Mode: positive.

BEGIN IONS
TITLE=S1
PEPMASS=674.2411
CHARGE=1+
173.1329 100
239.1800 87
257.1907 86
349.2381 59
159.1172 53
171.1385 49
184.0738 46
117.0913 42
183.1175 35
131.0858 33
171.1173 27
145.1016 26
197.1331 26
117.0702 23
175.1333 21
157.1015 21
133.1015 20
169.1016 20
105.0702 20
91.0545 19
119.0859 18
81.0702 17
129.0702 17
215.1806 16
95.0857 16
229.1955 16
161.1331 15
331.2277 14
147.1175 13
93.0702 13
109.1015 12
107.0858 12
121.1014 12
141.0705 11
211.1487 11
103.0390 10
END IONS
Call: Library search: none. Formula candidates: C28H40N3O16+ (score 0.19, explains 100%). By mass alone: 173.1329 C13H17+, 171.1385 C10H19O2+, 171.1173 C13H15+, 169.1016 C13H13+, 161.1331 C12H17+, 159.1172 C12H15+, 157.1015 C12H13+, 147.1175 C11H15+, 145.1016 C11H13+, 141.0705 C11H9+, 131.0858 C10H11+, 129.0702 C10H9+, 121.1014 C9H13+, 119.0859 C9H11+, 117.0913 C6H13O2+, 117.0702 C9H9+, 109.1015 C8H13+, 107.0858 C8H11+, 105.0702 C8H9+, 103.0390 C4H7O3+, 95.0857 C7H11+, 93.0702 C7H9+, 91.0545 C7H7+, 81.0702 C6H9+. Retention 9.4 min.

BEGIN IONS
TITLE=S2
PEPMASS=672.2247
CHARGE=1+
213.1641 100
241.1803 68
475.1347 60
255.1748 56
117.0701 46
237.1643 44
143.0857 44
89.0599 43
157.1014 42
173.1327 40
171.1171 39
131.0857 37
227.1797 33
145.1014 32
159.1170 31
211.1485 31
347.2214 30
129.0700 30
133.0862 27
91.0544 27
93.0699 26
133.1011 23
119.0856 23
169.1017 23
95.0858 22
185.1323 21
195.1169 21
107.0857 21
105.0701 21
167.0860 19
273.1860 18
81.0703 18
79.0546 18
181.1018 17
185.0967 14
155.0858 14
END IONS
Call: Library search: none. Formula candidates: C40H34NO9+ (score 0.12, explains 100%). By mass alone: 173.1327 C13H17+, 171.1171 C13H15+, 169.1017 C13H13+, 159.1170 C12H15+, 157.1014 C12H13+, 155.0858 C12H11+, 145.1014 C11H13+, 143.0857 C11H11+, 131.0857 C10H11+, 129.0700 C10H9+, 119.0856 C9H11+, 117.0701 C9H9+, 107.0857 C8H11+, 105.0701 C8H9+, 95.0858 C7H11+, 93.0699 C7H9+, 91.0544 C7H7+, 89.0599 C4H9O2+, 81.0703 C6H9+, 79.0546 C6H7+. Retention 9.1 min.

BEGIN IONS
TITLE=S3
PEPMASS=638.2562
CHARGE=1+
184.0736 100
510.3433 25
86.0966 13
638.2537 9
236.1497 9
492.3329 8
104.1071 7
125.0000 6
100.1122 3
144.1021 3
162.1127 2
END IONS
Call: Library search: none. Formula: undetermined. By mass alone: 104.1071 C5H14NO+, 86.0966 C5H12N+. Retention 9.0 min.

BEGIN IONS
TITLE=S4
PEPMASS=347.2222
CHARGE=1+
176.0743 100
215.1279 91 C11H19O4+
347.2206 71 C21H31O4+ precursor
177.0777 66
194.0850 63
213.1641 63 C16H21+
299.2053 60
255.1748 57 C18H23O+ loss of C3H8O3
195.0884 44
227.1798 40 C17H23+
237.1643 38 C18H21+
171.1172 35 C13H15+
110.0603 34
329.1748 30
158.0636 28
283.1696 28 C19H23O2+ loss of C2H8O2
159.1171 28 C12H15+
259.1536 28
173.1328 27 C13H17+
107.0857 27 C8H11+
131.0858 26 C10H11+
99.0442 26 C5H7O2+
145.1014 26 C11H13+
157.1012 25 C12H13+
301.1804 24 C19H25O3+ loss of C2H6O
143.0858 23 C11H11+
119.0858 23 C9H11+
95.0857 22 C7H11+
329.2108 22 C21H29O3+ loss of H2O
273.1854 22 C18H25O2+ loss of C3H6O2
211.1485 22 C16H19+
128.0708 21
105.0701 21 C8H9+
81.0702 21 C6H9+
185.1328 19 C14H17+
117.0701 19 C9H9+
END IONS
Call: The ion is C21H31O4+. Retention 8.1 min.

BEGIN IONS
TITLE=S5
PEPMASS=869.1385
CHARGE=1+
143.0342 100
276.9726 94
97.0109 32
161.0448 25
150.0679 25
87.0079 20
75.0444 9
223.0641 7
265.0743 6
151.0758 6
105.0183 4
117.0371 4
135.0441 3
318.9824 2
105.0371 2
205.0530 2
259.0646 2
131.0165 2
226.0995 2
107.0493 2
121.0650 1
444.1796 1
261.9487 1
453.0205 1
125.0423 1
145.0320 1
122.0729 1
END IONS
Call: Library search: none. Formula: undetermined. By mass alone: 161.0448 C6H9O5+, 151.0758 C9H11O2+, 143.0342 C6H7O4+, 87.0079 C3H3O3+, 75.0444 C3H7O2+. Retention 7.8 min.

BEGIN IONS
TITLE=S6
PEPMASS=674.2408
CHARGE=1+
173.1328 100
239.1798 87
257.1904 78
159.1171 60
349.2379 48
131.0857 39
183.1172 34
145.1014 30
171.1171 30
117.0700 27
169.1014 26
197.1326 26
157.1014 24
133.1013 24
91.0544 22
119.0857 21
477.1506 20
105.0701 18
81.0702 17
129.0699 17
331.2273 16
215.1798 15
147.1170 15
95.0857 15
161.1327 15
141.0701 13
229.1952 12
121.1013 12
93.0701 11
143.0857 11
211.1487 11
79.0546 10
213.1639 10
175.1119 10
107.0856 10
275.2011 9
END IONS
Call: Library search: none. Formula candidates: C40H36NO9+ (score 0.18, explains 100%). By mass alone: 173.1328 C13H17+, 171.1171 C13H15+, 169.1014 C13H13+, 161.1327 C12H17+, 159.1171 C12H15+, 157.1014 C12H13+, 147.1170 C11H15+, 145.1014 C11H13+, 143.0857 C11H11+, 141.0701 C11H9+, 131.0857 C10H11+, 129.0699 C10H9+, 121.1013 C9H13+, 119.0857 C9H11+, 117.0700 C9H9+, 107.0856 C8H11+, 105.0701 C8H9+, 95.0857 C7H11+, 93.0701 C7H9+, 91.0544 C7H7+, 81.0702 C6H9+, 79.0546 C6H7+. Retention 9.0 min.

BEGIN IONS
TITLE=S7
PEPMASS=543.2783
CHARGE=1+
543.2776 100 C25H44NaO11+ precursor
226.1888 16
225.1855 15 C14H25O2+
89.0597 4 C4H9O2+
95.0858 3 C7H11+
244.1988 3
243.1959 3 C14H27O3+
97.0108 3
109.1014 3 C8H13+
107.0857 2 C8H11+
133.0858 2
81.0701 2 C6H9+
93.0701 2 C7H9+
121.1013 2 C9H13+
133.1016 2
105.0700 2 C8H9+
145.1012 2 C11H13+
97.1012 1 C7H13+
163.1482 1 C12H19+
215.1277 1 C11H19O4+
131.0854 1 C10H11+
159.1169 1 C12H15+
181.1592 1 C12H21O+
83.0859 1 C6H11+
161.0965 1 C11H13O+
91.0541 1 C7H7+
145.1336 1
109.0650 1 C7H9O+
149.0966 1 C10H13O+
119.0855 1 C9H11+
125.0964 1 C8H13O+
226.1666 1
85.0650 1 C5H9O+
83.0492 1 C5H7O+
135.1167 1 C10H15+
508.3582 1
END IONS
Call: Likely formula C25H44O11 ([M+Na]+, ion C25H44NaO11+). This ion alone may not settle the call. Retention 8.4 min.

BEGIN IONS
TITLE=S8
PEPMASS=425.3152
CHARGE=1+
284.2955 100 C18H38NO+
266.2850 36 C18H36N+
382.2733 15 C18H41NO5P+ loss of C2H5N
142.0268 14 C2H9NO4P+
81.0702 14 C6H9+
95.0858 13 C7H11+
109.1017 11 C8H13+
83.0858 9 C6H11+
107.0858 8 C8H11+
123.0808 7 C8H11O+
121.1014 7 C9H13+
97.1015 7 C7H13+
225.1099 6
123.1171 6 C9H15+
145.1016 6 C11H13+
133.1017 6
119.0856 6 C9H11+
93.0702 5 C7H9+
159.1174 5 C12H15+
95.0493 5 C6H7O+
105.0702 5 C8H9+
157.1017 5 C12H13+
97.0652 4 C6H9O+
171.1168 4 C13H15+
137.0966 4 C9H13O+
147.1170 4
131.0860 4
364.2623 4
109.0648 4
135.1171 4
173.1329 4
173.0967 4
79.0546 3
111.0808 3
169.1012 3
91.0544 3
END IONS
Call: Likely formula C20H45N2O5P ([M+H]+, ion C20H46N2O5P+). Class: Organic phosphoric acids and derivatives. Retention 9.3 min.
Ranked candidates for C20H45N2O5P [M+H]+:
  19% CCCCCCCCCCCCCCCC(O)C(N)COP(=O)(O)OCCN (in silico)
  81% not listed

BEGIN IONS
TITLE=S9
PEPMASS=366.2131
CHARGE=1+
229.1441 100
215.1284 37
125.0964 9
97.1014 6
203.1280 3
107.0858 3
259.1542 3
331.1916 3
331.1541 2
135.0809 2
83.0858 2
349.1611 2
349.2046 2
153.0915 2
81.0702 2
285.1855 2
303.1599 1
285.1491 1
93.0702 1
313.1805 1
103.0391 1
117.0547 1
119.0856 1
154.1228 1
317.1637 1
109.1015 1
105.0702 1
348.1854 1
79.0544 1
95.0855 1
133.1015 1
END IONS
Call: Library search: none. Formula candidates: C16H32NO8+ (score 0.73, explains 76%). The first would be C16H28O8 as [M+NH4]+. If C16H32NO8+: fragment formulas: 229.1441 C12H21O4+, 215.1284 C11H19O4+, 125.0964 C8H13O+, 97.1014 C7H13+. Retention 7.8 min.

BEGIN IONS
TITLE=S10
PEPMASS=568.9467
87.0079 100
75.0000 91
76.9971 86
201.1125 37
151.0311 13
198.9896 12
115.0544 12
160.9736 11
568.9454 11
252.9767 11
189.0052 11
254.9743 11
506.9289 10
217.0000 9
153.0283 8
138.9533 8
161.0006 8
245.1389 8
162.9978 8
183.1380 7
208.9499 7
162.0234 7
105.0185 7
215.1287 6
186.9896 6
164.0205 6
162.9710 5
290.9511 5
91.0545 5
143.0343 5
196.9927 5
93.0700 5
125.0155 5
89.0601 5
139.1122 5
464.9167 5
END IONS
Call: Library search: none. Formula: undetermined. By mass alone: 143.0343 C6H7O4+, 115.0544 C9H7+, 105.0185 C3H5O4+, 91.0545 C7H7+, 87.0079 C3H3O3+. Retention 8.8 min.

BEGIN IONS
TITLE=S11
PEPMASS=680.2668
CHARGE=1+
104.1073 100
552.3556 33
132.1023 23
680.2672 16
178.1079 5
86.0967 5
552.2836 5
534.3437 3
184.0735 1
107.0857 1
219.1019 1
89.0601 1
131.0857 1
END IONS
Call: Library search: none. Formula: undetermined. By mass alone: 132.1023 C6H14NO2+, 104.1073 C5H14NO+. Retention 9.3 min.

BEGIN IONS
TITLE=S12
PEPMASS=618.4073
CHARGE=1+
143.1070 100 C8H15O2+ (*CCOC(=O)CCCCC)
89.0600 16 C4H9O2+ (*CCOCCO)
133.0862 10
177.1121 2
187.1330 2
87.0442 2
99.0805 2
275.1850 1
END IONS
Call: Likely CCCCCC(=O)OCCOCCOCCOCCOCCOCCOCCOCCOCCOCCOCCO (C28H56O13, [M+NH4]+). Retention 7.8 min.
Ranked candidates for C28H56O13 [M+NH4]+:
  72% CCCCCC(=O)OCCOCCOCCOCCOCCOCCOCCOCCOCCOCCOCCO
  3% CCC(C)(C)C(=O)OCCOCCOCCOCCOCCOCCOCCOCCOCCOCCOCCO
  25% not listed

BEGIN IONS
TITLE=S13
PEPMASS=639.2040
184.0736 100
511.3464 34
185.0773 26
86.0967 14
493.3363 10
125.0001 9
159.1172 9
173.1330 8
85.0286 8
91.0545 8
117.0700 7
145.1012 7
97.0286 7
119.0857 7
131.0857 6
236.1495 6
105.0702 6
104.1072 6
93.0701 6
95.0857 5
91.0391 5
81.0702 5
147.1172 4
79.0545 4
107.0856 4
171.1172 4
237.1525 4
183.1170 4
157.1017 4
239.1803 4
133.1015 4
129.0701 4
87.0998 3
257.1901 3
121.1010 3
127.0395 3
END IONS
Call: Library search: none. Formula: undetermined. By mass alone: 173.1330 C13H17+, 159.1172 C12H15+, 145.1012 C11H13+, 131.0857 C10H11+, 119.0857 C9H11+, 117.0700 C9H9+, 105.0702 C8H9+, 104.1072 C5H14NO+, 97.0286 C5H5O2+, 95.0857 C7H11+, 93.0701 C7H9+, 91.0545 C7H7+, 91.0391 C3H7O3+, 86.0967 C5H12N+, 85.0286 C4H5O2+. Retention 9.0 min.

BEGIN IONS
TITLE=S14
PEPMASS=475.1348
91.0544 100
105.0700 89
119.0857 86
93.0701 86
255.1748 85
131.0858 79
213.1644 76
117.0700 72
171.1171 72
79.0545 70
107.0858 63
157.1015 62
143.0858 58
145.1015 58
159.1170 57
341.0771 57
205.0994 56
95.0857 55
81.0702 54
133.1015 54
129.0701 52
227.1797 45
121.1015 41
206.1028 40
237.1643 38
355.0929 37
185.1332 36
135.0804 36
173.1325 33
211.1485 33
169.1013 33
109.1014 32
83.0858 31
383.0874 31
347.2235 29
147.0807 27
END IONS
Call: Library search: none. Formula candidates: C18H29NaO11P+ (score 0.23, explains 100%); C22H23N2O10+ (score 0.15, explains 96%). By mass alone: 173.1325 C13H17+, 171.1171 C13H15+, 169.1013 C13H13+, 159.1170 C12H15+, 157.1015 C12H13+, 145.1015 C11H13+, 143.0858 C11H11+, 135.0804 C9H11O+, 131.0858 C10H11+, 129.0701 C10H9+, 121.1015 C9H13+, 119.0857 C9H11+, 117.0700 C9H9+, 109.1014 C8H13+, 107.0858 C8H11+, 105.0700 C8H9+, 95.0857 C7H11+, 93.0701 C7H9+, 91.0544 C7H7+, 83.0858 C6H11+, 81.0702 C6H9+, 79.0545 C6H7+. Retention 8.9 min.

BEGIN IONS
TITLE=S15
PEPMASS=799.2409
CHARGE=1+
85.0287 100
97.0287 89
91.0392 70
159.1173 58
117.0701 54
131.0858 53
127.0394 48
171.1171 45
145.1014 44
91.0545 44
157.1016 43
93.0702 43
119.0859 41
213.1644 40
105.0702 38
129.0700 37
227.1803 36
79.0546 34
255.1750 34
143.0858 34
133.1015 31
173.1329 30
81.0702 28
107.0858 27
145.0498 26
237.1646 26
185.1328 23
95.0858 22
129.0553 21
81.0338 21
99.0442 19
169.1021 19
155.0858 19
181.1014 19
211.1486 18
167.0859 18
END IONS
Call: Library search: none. Formula: undetermined. By mass alone: 173.1329 C13H17+, 171.1171 C13H15+, 159.1173 C12H15+, 157.1016 C12H13+, 155.0858 C12H11+, 145.1014 C11H13+, 145.0498 C6H9O4+, 143.0858 C11H11+, 131.0858 C10H11+, 129.0700 C10H9+, 129.0553 C6H9O3+, 127.0394 C6H7O3+, 119.0859 C9H11+, 117.0701 C9H9+, 107.0858 C8H11+, 105.0702 C8H9+, 99.0442 C5H7O2+, 97.0287 C5H5O2+, 95.0858 C7H11+, 93.0702 C7H9+, 91.0545 C7H7+, 91.0392 C3H7O3+, 85.0287 C4H5O2+, 81.0702 C6H9+, 81.0338 C5H5O+, 79.0546 C6H7+. Retention 8.1 min.

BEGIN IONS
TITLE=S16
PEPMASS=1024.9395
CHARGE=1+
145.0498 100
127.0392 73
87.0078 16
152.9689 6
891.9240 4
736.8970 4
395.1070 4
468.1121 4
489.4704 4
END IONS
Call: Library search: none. Formula: undetermined. By mass alone: 145.0498 C6H9O4+, 127.0392 C6H7O3+, 87.0078 C3H3O3+. Retention 8.9 min.

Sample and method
Source given for the study: environmental samples
MS platform: Q Exactive
Study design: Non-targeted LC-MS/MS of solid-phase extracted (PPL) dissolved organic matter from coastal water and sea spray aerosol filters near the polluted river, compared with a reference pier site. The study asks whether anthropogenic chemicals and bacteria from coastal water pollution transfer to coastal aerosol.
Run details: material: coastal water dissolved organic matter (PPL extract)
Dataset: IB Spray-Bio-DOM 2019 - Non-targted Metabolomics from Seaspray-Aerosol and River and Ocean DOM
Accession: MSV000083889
